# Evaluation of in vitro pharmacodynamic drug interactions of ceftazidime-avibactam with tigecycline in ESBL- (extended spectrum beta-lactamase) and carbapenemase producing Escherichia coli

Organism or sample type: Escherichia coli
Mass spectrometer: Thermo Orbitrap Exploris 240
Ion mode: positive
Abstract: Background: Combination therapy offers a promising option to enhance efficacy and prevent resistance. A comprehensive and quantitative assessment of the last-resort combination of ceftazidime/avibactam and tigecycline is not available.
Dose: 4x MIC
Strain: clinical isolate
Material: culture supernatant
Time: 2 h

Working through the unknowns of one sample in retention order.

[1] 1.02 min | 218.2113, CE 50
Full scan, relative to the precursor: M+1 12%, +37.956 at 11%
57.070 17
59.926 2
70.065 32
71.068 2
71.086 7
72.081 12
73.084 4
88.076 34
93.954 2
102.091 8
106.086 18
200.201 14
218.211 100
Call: Tentatively 2-[2-hydroxyethyl(octyl)amino]ethanol, CCCCCCCCN(CCO)CCO (C12H27NO2, [M+H]+). Likely class: Organonitrogen compounds.
Peaks: 57.070 = C4H9+; 70.065 = C4H8N+; 71.086 = C5H11+; 72.081 = C4H10N+; 88.076 = C4H10NO+; 102.091 = C5H12NO+; 106.086 = C4H12NO2+; 200.201 = C12H26NO+ loss of H2O; 218.211 = C12H28NO2+ precursor
Possible structures (probability): 2-[2-hydroxyethyl(octyl)amino]ethanol, CCCCCCCCN(CCO)CCO as [M+H]+ (0.59); Dodecanoic acid, CCCCCCCCCCCC(=O)O as [M+NH4]+ (0.07); not listed (0.34)

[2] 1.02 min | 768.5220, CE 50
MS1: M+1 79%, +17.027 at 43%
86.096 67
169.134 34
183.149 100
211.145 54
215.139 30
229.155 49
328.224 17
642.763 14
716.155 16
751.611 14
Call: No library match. Formula: undetermined. Low-mass fragments fit 169.134 C9H17N2O+, 86.096 C5H12N+.

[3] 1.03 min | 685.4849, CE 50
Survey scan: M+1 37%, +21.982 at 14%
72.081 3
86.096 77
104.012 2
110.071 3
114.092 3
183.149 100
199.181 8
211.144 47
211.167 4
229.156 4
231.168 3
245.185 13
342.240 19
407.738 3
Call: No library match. Formula: undetermined. Low-mass fragments fit 86.096 C5H12N+.

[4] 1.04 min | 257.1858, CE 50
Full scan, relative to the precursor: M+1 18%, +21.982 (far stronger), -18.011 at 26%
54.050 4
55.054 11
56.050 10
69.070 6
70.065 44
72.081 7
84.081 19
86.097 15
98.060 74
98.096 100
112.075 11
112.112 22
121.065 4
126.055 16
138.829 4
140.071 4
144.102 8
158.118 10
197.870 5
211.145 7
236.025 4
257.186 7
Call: Ion C13H25N2O3+, likely [M+H]+ of C13H24N2O3; structure open. Likely class: Carboxylic acids and derivatives.
Peaks: 55.054 = C4H7+; 56.050 = C3H6N+; 69.070 = C5H9+; 70.065 = C4H8N+; 72.081 = C4H10N+; 84.081 = C5H10N+; 86.097 = C5H12N+; 98.060 = C5H8NO+; 98.096 = C6H12N+; 112.075 = C6H10NO+; 112.112 = C7H14N+; 121.065 = C8H9O+; 126.055 = C6H8NO2+; 140.071 = C7H10NO2+; 144.102 = C7H14NO2+; 158.118 = C8H16NO2+ loss of C5H9NO; 211.145 = C11H19N2O2+ loss of C2H6O; 257.186 = C13H25N2O3+ precursor

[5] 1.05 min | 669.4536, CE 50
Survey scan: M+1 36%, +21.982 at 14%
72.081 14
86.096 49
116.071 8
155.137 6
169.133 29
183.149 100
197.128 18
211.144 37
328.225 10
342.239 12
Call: Ion formula probably C33H61N6O8+.
Peaks: 72.081 = C4H10N+; 86.096 = C5H12N+; 116.071 = C5H10NO2+; 169.133 = C9H17N2O+; 183.149 = C10H19N2O+; 197.128 = C10H17N2O2+; 211.144 = C11H19N2O2+; 342.239 = C17H32N3O4+

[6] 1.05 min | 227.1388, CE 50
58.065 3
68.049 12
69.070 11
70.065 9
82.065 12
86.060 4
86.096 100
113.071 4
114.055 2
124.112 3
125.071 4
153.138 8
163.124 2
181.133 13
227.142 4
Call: Ion C11H19N2O3+, likely [M+H]+ of C11H18N2O3; structure open. Likely class: Carboxylic acids and derivatives. The spectrum may be mixed.
Peaks: 68.049 = C4H6N+; 69.070 = C5H9+; 70.065 = C4H8N+; 82.065 = C5H8N+; 86.060 = C4H8NO+; 86.096 = C5H12N+; 125.071 = C6H9N2O+; 153.138 = C9H17N2+ loss of C2H2O3; 181.133 = C10H17N2O+ loss of CH2O2
Possible structures for C11H18N2O3 [M+H]+ (probability): CCC(C)C1NC(=O)C2C(O)CCN2C1=O (0.08); CCC(C)C1NC(=O)C2CCC(O)N2C1=O (0.05); cyclo(2-Hydroxy-Pro-Leu), CC(C)CC1NC(=O)C2(O)CCCN2C1=O (0.04); Staphyloamide A, CCC(C)C1NC(=O)C2(O)CCCN2C1=O (0.04); CC(C)CC1NC(=O)C2C(O)CCN2C1=O (0.03); not listed (0.76)

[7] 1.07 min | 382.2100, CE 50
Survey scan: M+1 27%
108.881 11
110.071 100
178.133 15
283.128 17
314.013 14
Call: [M+K]+ of C17H33N3O4; a weak lead is Leu-Ile-Val, CCC(C)C(NC(=O)C(N)CC(C)C)C(=O)NC(C(=O)O)C(C)C or something close to it. Another ion of the same compound would help confirm this.
Peaks: 110.071 = C5H8N3+; 178.133 = C10H16N3+

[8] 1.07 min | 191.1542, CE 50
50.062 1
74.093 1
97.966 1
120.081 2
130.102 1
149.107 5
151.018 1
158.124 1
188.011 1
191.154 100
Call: Ion formula probably C12H19N2+.

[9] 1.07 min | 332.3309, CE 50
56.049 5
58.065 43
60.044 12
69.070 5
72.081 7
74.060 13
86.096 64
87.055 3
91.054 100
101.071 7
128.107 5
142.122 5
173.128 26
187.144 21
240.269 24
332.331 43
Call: [M]+ of C23H42N; probably Benzyl-dimethyl-tetradecylammonium, CCCCCCCCCCCCCC[N+](C)(C)Cc1ccccc1 or a near isomer. Likely class: Benzene and substituted derivatives. The spectrum may be mixed.
Peaks: 56.049 = C3H6N+; 58.065 = C3H8N+; 69.070 = C5H9+; 72.081 = C4H10N+; 86.096 = C5H12N+; 91.054 = C7H7+; 240.269 = C16H34N+ loss of C7H8; 332.331 = C23H42N+ precursor
Possible structures for C23H42N [M]+ (probability): Benzyl-dimethyl-tetradecylammonium, CCCCCCCCCCCCCC[N+](C)(C)Cc1ccccc1 (0.79); benzyl-dodecyl-diethylazanium, CCCCCCCCCCCC[N+](CC)(CC)Cc1ccccc1 (0.07); not listed (0.14)

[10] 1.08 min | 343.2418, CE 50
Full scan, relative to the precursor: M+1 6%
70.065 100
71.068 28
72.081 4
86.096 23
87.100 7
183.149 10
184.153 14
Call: [M+H]+ of C17H31N3O4; a weak lead is diprotin A, CCC(C)C(N)C(=O)N1CCCC1C(=O)NC(C(=O)O)C(C)CC or something close to it. Likely class: Carboxylic acids and derivatives. What was isolated is the M+1 isotope of that ion.

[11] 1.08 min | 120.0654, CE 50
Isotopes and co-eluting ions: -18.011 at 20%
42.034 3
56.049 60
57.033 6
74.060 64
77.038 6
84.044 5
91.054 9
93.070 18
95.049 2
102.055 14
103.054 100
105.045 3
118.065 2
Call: Composition C4H10NO3+; not identified further. Likely class: Carboxylic acids and derivatives.
Peaks: 56.049 = C3H6N+ loss of CH2O2 + H2O; 57.033 = C3H5O+ loss of CH5NO2; 74.060 = C3H8NO+ loss of CH2O2; 84.044 = C4H6NO+ loss of 2 H2O; 102.055 = C4H8NO2+ loss of H2O

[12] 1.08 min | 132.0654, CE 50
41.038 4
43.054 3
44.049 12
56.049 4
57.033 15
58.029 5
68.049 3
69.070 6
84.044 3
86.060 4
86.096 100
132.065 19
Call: Composition C5H10NO3+; not identified further. Much of the strong signal is not assigned to this ion. The spectrum may be mixed.

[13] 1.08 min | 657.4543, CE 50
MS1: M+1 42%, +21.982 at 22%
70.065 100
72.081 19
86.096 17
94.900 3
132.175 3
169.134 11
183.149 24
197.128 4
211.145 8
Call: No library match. Formula: undetermined. Low-mass fragments fit 169.134 C9H17N2O+, 86.096 C5H12N+, 72.081 C4H10N+, 70.065 C4H8N+.

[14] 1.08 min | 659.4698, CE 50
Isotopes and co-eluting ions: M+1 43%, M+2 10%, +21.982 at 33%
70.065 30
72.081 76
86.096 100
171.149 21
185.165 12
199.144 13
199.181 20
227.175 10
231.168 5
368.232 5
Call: Ion formula probably C32H63N6O8+.
Peaks: 70.065 = C4H8N+; 72.081 = C4H10N+; 86.096 = C5H12N+; 171.149 = C9H19N2O+; 185.165 = C10H21N2O+; 199.144 = C10H19N2O2+; 199.181 = C11H23N2O+; 227.175 = C12H23N2O2+
Possible structures for C16H31N3O4 [2M+H]+ (probability): Val-Leu-Val, CC(C)CC(NC(=O)C(N)C(C)C)C(=O)NC(C(=O)O)C(C)C (0.18); Val-Val-Ile, CCC(C)C(NC(=O)C(NC(=O)C(N)C(C)C)C(C)C)C(=O)O (0.08); Val-Ile-Val, CCC(C)C(NC(=O)C(N)C(C)C)C(=O)NC(C(=O)O)C(C)C (0.05); Val-Val-Leu, CC(C)CC(NC(=O)C(NC(=O)C(N)C(C)C)C(C)C)C(=O)O (0.04); not listed (0.65)

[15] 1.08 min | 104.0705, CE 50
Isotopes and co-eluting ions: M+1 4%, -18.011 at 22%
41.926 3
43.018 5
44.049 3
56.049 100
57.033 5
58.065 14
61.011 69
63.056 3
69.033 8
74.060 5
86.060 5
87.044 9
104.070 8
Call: Ion C4H10NO2+, likely [M+H]+ of C4H9NO2; structure open.
Peaks: 43.018 = C2H3O+ loss of C2H7NO; 56.049 = C3H6N+ loss of CH4O2; 57.033 = C3H5O+ loss of CH5NO; 58.065 = C3H8N+ loss of CH2O2; 69.033 = C4H5O+ loss of H2O + NH3; 74.060 = C3H8NO+ loss of CH2O; 86.060 = C4H8NO+ loss of H2O; 87.044 = C4H7O2+ loss of NH3; 104.070 = C4H10NO2+ precursor
Possible structures for C4H9NO2 [M+H]+ (probability): (3-aminooxetan-3-yl)methanol, NC1(CO)COC1 (0.11); not listed (0.89)

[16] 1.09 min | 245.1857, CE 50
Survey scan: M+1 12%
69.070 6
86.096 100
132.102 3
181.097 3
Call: [M+H]+ of C12H24N2O3; a weak lead is H-Leu-Ile-OH, CCC(C)C(NC(=O)C(N)CC(C)C)C(=O)O or something close to it. Likely class: Carboxylic acids and derivatives.
Peaks: 69.070 = C5H9+; 86.096 = C5H12N+

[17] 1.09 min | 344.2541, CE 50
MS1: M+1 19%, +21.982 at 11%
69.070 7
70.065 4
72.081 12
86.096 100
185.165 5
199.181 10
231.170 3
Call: [M+H]+ of C17H33N3O4; a weak lead is Leu-Ile-Val, CCC(C)C(NC(=O)C(N)CC(C)C)C(=O)NC(C(=O)O)C(C)C or something close to it.
Peaks: 69.070 = C5H9+; 72.081 = C4H10N+; 86.096 = C5H12N+; 185.165 = C10H21N2O+; 199.181 = C11H23N2O+
Possible structures for C17H33N3O4 [M+H]+ (probability): Ile-Ile-Val, CCC(C)C(N)C(=O)NC(C(=O)NC(C(=O)O)C(C)C)C(C)CC (0.18); Leu-Ile-Val, CCC(C)C(NC(=O)C(N)CC(C)C)C(=O)NC(C(=O)O)C(C)C (0.07); Ile-Leu-Val, CCC(C)C(N)C(=O)NC(CC(C)C)C(=O)NC(C(=O)O)C(C)C (0.07); Leu-Leu-Val, CC(C)CC(N)C(=O)NC(CC(C)C)C(=O)NC(C(=O)O)C(C)C (0.05); not listed (0.63)

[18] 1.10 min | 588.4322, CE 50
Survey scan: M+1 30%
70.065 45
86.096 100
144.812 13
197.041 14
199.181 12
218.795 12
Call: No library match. Formula: undetermined. Low-mass fragments fit 86.096 C5H12N+, 70.065 C4H8N+.

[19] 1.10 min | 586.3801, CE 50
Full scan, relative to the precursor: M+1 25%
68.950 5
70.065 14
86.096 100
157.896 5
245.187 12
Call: Ion formula probably C28H52N5O8+.
Peaks: 70.065 = C4H8N+; 86.096 = C5H12N+
